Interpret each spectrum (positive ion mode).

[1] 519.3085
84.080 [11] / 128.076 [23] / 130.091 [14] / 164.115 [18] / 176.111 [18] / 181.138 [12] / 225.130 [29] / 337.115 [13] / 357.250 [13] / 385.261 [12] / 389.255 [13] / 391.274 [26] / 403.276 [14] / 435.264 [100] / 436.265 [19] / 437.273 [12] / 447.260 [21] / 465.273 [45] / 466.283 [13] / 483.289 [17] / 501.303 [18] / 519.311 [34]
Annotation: Mass differences fit 2 H2O to 483.289, 3 H2O to 465.273. Low-mass fragments fit 84.080 C5H10N+. RT 4.1 min.

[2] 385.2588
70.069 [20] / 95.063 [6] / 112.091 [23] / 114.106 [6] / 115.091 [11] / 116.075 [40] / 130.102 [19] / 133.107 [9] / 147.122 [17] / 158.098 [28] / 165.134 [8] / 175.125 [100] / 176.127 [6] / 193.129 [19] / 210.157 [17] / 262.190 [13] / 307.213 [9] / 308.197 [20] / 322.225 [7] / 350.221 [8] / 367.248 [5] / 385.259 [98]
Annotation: C17H33N6O4+; most likely C17H32N6O4 as [M+H]+. No structure assigned. Estimated probability 0.78. RT 4.2 min.
Peak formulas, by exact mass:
m/z 385.259 C17H33N6O4+ precursor
m/z 367.248 C17H31N6O3+ loss of H2O
m/z 350.221 C17H28N5O3+ loss of H2O + NH3
m/z 322.225 C16H28N5O2+ loss of CH5NO2
m/z 308.197 C16H26N3O3+ loss of CH7N3O
m/z 210.157 C6H20N5O3+
m/z 193.129 C6H17N4O3+
m/z 175.125 C11H15N2+
m/z 165.134 C5H17N4O2+
m/z 158.098 C11H12N+
m/z 133.107 C4H13N4O+

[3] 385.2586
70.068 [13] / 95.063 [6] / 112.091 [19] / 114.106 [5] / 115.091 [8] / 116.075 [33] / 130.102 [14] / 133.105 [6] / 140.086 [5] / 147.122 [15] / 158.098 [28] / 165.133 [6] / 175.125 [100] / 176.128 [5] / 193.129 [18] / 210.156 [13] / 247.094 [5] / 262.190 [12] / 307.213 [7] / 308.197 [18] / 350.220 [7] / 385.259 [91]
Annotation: C17H33N6O4+; most likely C17H32N6O4 as [M+H]+. No structure assigned. Estimated probability 0.78. RT 4.2 min.
Peak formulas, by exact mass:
m/z 385.259 C17H33N6O4+ precursor
m/z 350.220 C17H28N5O3+ loss of H2O + NH3
m/z 308.197 C16H26N3O3+ loss of CH7N3O
m/z 210.156 C6H20N5O3+
m/z 193.129 C6H17N4O3+
m/z 175.125 C11H15N2+
m/z 165.133 C5H17N4O2+
m/z 158.098 C11H12N+

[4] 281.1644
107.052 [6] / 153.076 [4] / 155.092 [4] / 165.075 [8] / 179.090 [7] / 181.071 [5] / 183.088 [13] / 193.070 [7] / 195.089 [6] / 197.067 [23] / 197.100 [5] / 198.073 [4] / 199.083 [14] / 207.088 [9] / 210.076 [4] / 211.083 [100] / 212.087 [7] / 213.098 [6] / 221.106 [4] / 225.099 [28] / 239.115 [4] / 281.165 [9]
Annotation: Tentative formulas, best first: C13H21N4O3+ (76% of fragment height). RT 4.3 min.

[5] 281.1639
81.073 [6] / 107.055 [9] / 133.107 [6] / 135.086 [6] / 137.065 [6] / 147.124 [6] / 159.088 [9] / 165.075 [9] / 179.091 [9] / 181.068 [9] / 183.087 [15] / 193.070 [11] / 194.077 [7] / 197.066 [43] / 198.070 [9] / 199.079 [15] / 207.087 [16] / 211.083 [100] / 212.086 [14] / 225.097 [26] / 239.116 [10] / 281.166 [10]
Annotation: Mass differences fit C3H6 to 239.116. Low-mass fragments fit 147.124 C5H15N4O+. RT 4.3 min.

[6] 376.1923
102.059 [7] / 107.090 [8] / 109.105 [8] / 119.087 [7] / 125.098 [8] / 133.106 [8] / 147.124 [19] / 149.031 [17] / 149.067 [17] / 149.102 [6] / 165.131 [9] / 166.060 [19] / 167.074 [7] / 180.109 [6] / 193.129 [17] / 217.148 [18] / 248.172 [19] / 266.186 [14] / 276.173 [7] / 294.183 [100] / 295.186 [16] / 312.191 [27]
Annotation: Low-mass fragments fit 147.124 C5H15N4O+, 125.098 C8H13O+. RT 4.4 min.

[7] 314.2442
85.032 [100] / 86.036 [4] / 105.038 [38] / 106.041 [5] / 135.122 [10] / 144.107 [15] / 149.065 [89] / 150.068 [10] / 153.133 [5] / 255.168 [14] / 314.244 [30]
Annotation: Tentative composition C18H33O4+. What was isolated is the M+1 isotope of that ion. RT 4.6 min.

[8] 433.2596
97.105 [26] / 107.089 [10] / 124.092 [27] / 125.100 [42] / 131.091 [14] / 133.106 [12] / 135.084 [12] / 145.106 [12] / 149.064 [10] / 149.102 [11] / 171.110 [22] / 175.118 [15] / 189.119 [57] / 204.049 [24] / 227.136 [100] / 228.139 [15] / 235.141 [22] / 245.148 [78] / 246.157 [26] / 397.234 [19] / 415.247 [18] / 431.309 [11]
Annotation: Mass differences fit H2O to 415.247. RT 4.8 min.

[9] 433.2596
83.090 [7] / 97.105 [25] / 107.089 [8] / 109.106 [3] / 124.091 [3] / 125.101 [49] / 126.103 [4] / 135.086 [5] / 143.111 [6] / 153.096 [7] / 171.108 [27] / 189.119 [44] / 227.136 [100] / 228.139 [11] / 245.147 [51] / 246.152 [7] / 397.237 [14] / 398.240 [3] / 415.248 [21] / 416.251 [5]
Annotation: Mass differences fit H2O to 415.248, 2 H2O to 397.237. RT 4.9 min.

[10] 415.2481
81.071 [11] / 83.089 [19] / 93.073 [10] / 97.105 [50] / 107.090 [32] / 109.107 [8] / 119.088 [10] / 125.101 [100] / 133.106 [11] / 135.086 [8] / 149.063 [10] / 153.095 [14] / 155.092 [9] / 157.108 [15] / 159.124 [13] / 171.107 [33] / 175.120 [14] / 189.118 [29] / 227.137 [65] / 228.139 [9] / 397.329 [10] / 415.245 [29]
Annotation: Tentative composition C23H36NaO5+. Another ion of the same compound would help confirm this. Some main peaks are unassigned, so the spectrum may be mixed. RT 4.9 min.

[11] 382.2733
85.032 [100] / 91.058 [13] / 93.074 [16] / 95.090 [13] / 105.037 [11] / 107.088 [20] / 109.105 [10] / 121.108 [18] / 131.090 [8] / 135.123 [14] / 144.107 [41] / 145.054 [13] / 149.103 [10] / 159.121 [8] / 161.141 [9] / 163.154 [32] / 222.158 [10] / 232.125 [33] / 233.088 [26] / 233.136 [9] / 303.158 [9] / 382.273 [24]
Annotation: Low-mass fragments fit 163.154 C6H19N4O+, 161.141 C6H17N4O+. RT 5.0 min.

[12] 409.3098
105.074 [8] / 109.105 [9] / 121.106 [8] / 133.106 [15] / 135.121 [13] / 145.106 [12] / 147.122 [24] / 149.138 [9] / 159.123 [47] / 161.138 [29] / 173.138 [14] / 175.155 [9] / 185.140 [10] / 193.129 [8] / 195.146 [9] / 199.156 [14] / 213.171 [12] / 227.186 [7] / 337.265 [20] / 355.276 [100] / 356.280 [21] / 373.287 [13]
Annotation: Mass differences fit 2 H2O to 373.287, 3 H2O to 355.276. RT 5.1 min.

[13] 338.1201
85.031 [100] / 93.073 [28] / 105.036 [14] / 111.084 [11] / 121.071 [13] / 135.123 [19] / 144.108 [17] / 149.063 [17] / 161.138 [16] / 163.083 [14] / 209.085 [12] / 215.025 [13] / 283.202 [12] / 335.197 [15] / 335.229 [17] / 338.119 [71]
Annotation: Tentative composition C16H15F2N5Na+. This scan alone may not settle the call. RT 5.3 min.

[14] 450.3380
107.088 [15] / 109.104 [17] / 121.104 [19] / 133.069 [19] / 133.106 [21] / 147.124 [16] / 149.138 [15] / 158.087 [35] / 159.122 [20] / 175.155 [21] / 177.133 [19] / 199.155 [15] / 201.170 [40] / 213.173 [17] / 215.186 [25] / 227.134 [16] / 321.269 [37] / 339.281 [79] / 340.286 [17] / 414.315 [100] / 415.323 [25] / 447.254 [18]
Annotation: Mass differences fit 2 H2O to 414.315. Low-mass fragments fit 149.138 C5H17N4O+, 147.124 C5H15N4O+. RT 5.3 min.

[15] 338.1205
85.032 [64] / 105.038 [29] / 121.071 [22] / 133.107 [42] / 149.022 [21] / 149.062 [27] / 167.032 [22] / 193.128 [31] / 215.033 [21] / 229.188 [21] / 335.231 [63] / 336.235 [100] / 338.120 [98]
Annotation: Tentative composition C16H15F2N5Na+. This scan alone may not settle the call. RT 5.4 min.

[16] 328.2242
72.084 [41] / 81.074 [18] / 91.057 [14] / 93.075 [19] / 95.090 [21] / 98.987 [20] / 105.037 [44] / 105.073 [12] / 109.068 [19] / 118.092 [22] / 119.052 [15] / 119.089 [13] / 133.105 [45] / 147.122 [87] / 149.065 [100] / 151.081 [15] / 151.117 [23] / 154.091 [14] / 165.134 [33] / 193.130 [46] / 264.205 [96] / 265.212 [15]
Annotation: Not annotated. RT 5.5 min.

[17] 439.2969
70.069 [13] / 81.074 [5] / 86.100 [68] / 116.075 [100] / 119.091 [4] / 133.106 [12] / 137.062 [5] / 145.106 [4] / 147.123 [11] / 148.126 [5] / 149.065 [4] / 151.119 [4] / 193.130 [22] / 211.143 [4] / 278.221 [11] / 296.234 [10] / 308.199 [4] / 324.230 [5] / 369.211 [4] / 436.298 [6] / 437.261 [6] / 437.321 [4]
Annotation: Tentative composition C22H39N4O5+. This spectrum alone may not be enough to confirm it. Some main peaks are unassigned, so the spectrum may be mixed. RT 5.7 min.

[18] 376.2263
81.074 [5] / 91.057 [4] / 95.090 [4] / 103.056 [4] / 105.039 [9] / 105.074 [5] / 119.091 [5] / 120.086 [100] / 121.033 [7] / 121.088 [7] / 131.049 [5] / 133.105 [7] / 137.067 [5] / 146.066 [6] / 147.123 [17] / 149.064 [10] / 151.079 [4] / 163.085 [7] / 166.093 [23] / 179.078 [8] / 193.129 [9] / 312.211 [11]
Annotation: Tentative formulas, best first: C17H34N3O4S+ (82% of fragment height). Mass differences fit CH2O2 + H2O to 312.211. RT 5.8 min.

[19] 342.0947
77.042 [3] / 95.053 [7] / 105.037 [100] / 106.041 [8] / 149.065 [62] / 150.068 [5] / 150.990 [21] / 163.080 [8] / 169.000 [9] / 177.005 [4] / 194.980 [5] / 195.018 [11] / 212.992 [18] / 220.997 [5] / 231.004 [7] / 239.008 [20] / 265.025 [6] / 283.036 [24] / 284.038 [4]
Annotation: Tentative formulas, best first: C14H20N3O3S2+ (94% of fragment height). RT 6.0 min.

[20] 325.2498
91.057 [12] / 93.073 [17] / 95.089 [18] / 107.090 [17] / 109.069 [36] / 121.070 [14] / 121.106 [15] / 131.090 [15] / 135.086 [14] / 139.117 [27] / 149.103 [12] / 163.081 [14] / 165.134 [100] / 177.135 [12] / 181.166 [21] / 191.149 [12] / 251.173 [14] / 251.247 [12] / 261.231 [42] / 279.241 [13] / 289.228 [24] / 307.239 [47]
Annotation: Tentative composition C18H33N2O3+. Another ion of the same compound would help confirm this. Some main peaks are unassigned, so the spectrum may be mixed. RT 6.4 min.

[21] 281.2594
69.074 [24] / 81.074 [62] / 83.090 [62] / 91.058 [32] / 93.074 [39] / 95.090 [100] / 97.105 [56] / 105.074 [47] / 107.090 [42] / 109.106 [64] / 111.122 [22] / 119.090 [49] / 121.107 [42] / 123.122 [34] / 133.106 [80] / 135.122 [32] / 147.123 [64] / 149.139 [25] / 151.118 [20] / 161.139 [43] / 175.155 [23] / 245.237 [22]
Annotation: Mass differences fit 2 H2O to 245.237. RT 6.8 min.

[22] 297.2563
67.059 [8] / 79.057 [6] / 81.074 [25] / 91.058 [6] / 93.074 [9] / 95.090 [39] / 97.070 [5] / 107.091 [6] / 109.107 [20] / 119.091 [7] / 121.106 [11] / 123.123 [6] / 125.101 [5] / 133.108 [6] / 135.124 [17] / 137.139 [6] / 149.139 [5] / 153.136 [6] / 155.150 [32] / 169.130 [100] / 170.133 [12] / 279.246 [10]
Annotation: Mass differences fit H2O to 279.246. RT 7.0 min.

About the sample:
Sample origin: Homo sapiens
Mass spectrometer: maXis
Preparation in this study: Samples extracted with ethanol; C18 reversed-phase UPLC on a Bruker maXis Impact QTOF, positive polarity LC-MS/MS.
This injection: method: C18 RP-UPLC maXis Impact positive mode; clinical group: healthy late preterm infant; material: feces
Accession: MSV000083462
